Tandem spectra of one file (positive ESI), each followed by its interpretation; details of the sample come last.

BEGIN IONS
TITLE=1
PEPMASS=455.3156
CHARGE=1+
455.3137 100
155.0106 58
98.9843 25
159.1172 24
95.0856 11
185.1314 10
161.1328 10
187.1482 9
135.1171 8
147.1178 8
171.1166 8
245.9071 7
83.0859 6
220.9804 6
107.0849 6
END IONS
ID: Composition C29H43O4+; not identified further. This scan alone may not settle the call. Retention 378 s.

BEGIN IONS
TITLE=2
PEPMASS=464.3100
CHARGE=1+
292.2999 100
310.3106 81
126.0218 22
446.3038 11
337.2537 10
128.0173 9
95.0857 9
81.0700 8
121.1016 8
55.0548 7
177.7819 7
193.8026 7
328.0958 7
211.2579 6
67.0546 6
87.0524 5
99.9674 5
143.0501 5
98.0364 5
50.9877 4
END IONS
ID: Low-mass fragments fit 121.1016 C9H13+, 95.0857 C7H11+, 81.0700 C6H9+, 67.0546 C5H7+, 55.0548 C4H7+. No confident formula. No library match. Retention 391 s.

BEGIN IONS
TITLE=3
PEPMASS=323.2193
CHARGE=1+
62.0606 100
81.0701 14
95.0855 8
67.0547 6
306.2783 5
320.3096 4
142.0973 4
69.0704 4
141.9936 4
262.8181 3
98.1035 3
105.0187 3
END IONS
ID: Ion formula probably C17H32NaO4+. The call may need more than this one scan. Some main peaks are unassigned, so the spectrum may be mixed. Retention 416 s.

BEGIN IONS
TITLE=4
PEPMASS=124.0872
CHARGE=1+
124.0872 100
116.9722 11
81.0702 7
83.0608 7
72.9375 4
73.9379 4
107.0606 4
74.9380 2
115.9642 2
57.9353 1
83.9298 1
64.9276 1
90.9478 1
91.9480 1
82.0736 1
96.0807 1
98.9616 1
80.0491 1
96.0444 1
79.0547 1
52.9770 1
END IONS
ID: Composition C6H10N3+; not identified further. Retention 364 s.

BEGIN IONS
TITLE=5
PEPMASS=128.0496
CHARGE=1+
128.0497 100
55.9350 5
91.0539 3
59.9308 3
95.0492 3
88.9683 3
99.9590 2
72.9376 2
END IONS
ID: Ion formula probably C9H6N+. Another ion of the same compound would help confirm this. Retention 355 s.

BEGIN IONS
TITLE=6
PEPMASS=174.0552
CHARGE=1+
146.0604 100 C9H8NO+
131.0860 18
151.9381 4
END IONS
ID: C10H8NO2+; most likely C10H7NO2 as [M+H]+. No structure assigned. Retention 356 s.
Structure candidates, most likely first: (2-oxo-2,3-dihydro-1H-indol-3-yl)acetic acid, O=C(O)CC1C(O)=Nc2ccccc21 as [M+H-H2O]+, p=0.18; N-Phenylmaleimide, O=C1C=CC(=O)N1c1ccccc1 as [M+H]+, p=0.09; 2-quinolinecarboxylic acid, O=C(O)c1ccc2ccccc2n1 as [M+H]+, p=0.04; other, p=0.69

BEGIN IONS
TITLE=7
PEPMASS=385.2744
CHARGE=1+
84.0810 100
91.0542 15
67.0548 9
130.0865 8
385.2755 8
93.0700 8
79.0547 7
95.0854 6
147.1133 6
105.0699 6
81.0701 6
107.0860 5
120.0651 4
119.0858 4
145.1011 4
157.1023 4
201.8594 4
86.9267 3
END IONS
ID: Low-mass fragments fit 147.1133 C6H15N2O2+, 130.0865 C6H12NO2+, 105.0699 C8H9+, 95.0854 C7H11+, 93.0700 C7H9+, 91.0542 C7H7+, 84.0810 C5H10N+, 81.0701 C6H9+, 79.0547 C6H7+, 67.0548 C5H7+. Possible markers: 84.0810 (lysine or pipecolate immonium). No confident formula. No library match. Retention 366 s.

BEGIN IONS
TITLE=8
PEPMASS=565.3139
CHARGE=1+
155.0107 100 C3H8O5P+
98.9843 73 H4O4P+
81.0702 32 C6H9+
95.0858 29 C7H11+
109.0287 29 C6H5O2+
97.1014 14 C7H13+
81.0338 12 C5H5O+
109.1018 9 C8H13+
484.3125 9
301.2596 8
272.0520 8
127.0394 8 C6H7O3+
455.4766 8
123.1176 8 C9H15+
278.9893 8
317.0946 7
121.0928 6
130.1562 6
END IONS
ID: Ion formula probably C27H50O10P+. Likely class: Glycerophospholipids. Retention 397 s.

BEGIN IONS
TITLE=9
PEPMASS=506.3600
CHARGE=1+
104.1072 100 C5H14NO+
506.3615 45 C26H53NO6P+ (precursor)
86.0966 40 C5H12N+
184.0735 33 C5H15NO4P+
418.3094 25 C22H45NO4P+
125.0001 10 C2H6O4P+
69.9160 6
60.0813 6 C3H10N+
153.1481 5
235.0346 5
END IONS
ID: C26H53NO6P+; most likely C26H52NO6P as [M+H]+. No structure assigned. Retention 393 s.

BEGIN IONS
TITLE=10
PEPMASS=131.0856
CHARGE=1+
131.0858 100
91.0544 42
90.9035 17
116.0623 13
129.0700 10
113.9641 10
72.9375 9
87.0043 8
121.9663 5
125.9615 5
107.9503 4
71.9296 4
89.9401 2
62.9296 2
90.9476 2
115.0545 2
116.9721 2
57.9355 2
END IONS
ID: Ion formula probably C10H11+. Retention 366 s.

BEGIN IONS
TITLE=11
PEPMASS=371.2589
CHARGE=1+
371.2589 100 C24H35O3+ (precursor)
235.1697 41 C15H23O2+
175.1481 22 C13H19+
135.1173 20 C10H15+
95.0856 11 C7H11+
161.1331 11 C12H17+
161.0968 10 C11H13O+
121.1014 8 C9H13+
93.0703 8 C7H9+
81.0703 8 C6H9+
107.0857 8 C8H11+
97.0652 8 C6H9O+
133.1014 7 C10H13+
119.0862 7 C9H11+
217.1590 7 C15H21O+
60.0448 7
153.0905 6 C9H13O2+
163.1127 5 C11H15O+
147.1171 5 C11H15+
187.0065 5
175.0502 5
311.1894 5
278.9687 5
228.9381 5
241.8228 5
85.0647 5 C5H9O+
271.0205 5
105.0699 4 C8H9+
145.1786 4
68.9045 4
END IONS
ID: C24H35O3+; most likely C24H34O3 as [M+H]+. No structure assigned. Retention 373 s.
Structure candidates for C24H34O3 [M+H]+, most likely first: 3-oxochola-4,6-dien-24-oate, CC(CCC(=O)O)C1CCC2C3C=CC4=CC(=O)CCC4(C)C3CCC12C, p=0.48; other, p=0.52

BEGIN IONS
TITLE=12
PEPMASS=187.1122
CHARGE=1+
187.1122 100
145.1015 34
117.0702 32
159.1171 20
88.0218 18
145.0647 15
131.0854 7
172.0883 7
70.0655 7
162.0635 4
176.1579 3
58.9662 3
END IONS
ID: Losses from the precursor: CO to 159.1171, C2H2O to 145.1015, C3H6 to 145.0647. Low-mass fragments fit 159.1171 C12H15+, 145.1015 C11H13+, 131.0854 C10H11+, 117.0702 C9H9+. No confident formula. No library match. Retention 364 s.

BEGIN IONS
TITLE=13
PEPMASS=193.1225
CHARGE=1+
193.1226 100 C12H17O2+ (precursor)
135.0442 15 C8H7O2+
175.1484 7
123.0443 6 C7H7O2+
133.1009 3 C10H13+
95.0857 3 C7H11+
58.0657 3
147.1170 3 C11H15+
105.0701 2 C8H9+
81.0698 2 C6H9+
119.0856 2 C9H11+
107.0857 2 C8H11+
170.0707 1
95.0496 1 C6H7O+
109.1009 1 C8H13+
END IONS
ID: C12H17O2+; most likely C12H16O2 as [M+H]+. No structure assigned. Retention 372 s.

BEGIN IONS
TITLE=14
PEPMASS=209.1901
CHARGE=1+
209.1904 100 C14H25O+ (precursor)
69.0703 65 C5H9+
191.1797 57 C14H23+
95.0857 52 C7H11+
135.1171 40 C10H15+
83.0858 37 C6H11+
109.1014 36 C8H13+
121.1013 33 C9H13+
81.0702 32 C6H9+
97.1013 30 C7H13+
107.0856 26 C8H11+
55.0548 25 C4H7+
149.1329 21 C11H17+
93.0700 20 C7H9+
97.0649 19 C6H9O+
67.0547 17 C5H7+
111.0806 15 C7H11O+
57.0704 14 C4H9+
111.1169 14 C8H15+
83.0493 13 C5H7O+
123.1173 12 C9H15+
125.0963 10 C8H13O+
71.0495 9 C4H7O+
85.0651 9 C5H9O+
79.0544 9 C6H7+
57.0340 8 C3H5O+
71.0858 8 C5H11+
99.0805 7 C6H11O+
139.1122 6 C9H15O+
113.0963 4 C7H13O+
153.1278 4 C10H17O+
56.9654 3
151.1485 2
137.1328 2
163.1491 2
125.1328 2
END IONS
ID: C14H25O+; most likely C14H26O2 as [M+H-H2O]+. No structure assigned. Retention 417 s.

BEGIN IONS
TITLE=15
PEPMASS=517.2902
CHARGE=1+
176.9928 100 C3H7NaO5P+
517.2898 79 C24H47NaO8P+ (precursor)
251.0298 51 C6H13NaO7P+
195.0038 24 C3H9NaO6P+
425.2442 7
409.6662 5
134.8322 4
80.9769 4
END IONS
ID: A weak lead: LPG O-18:2, C24H47O8P, [M+Na]+. Retention 407 s.

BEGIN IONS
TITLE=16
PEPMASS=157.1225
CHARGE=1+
69.0703 100 C5H9+
97.1014 55 C7H13+
139.1120 53 C9H15O+
81.0702 51 C6H9+
121.1014 49 C9H13+
55.0549 39 C4H7+
93.0701 37 C7H9+
95.0857 31 C7H11+
97.0650 21 C6H9O+
111.1170 16 C8H15+
79.0545 15 C6H7+
67.0547 13 C5H7+
83.0494 13 C5H7O+
57.0705 11 C4H9+
83.0856 8 C6H11+
115.9640 6
101.0600 5 C5H9O2+
57.0340 4 C3H5O+
59.0497 4
69.0339 4
73.0651 3
157.1230 3 C9H17O2+ (precursor)
END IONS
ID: [M+H]+ of C9H16O2; a weak lead is Delta-nonalactone, CCCCC1CCCC(=O)O1 or something close to it. Likely class: Lactones. Retention 418 s.
Structure candidates for C9H16O2 [M+H]+, most likely first: Delta-nonalactone, CCCCC1CCCC(=O)O1, p=0.28; -Nonanolactone, CCCCCC1CCC(=O)O1, p=0.14; 3-Methyl-4-octanolide, CCCCC1OC(=O)CC1C, p=0.05; 4-Hydroxynonenal, CCCCCC(O)C=CC=O, p=0.03; other, p=0.50

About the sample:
Organism: Mus musculus
Mass spectrometer: Q Exactive
Study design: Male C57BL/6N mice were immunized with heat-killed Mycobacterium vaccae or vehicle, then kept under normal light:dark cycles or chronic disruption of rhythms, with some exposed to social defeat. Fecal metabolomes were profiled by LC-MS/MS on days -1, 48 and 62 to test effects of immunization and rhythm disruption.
Setting: chronic disruption of rhythms
Treatment: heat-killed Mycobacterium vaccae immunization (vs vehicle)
Time: day 62
Material: feces
Latitude and longitude as deposited: 40.10 N, 107.25 W
Social defeat: SHC
Strain: C57BL/6N
Method: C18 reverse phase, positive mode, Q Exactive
Data set: ONR Primary - Stool
Repository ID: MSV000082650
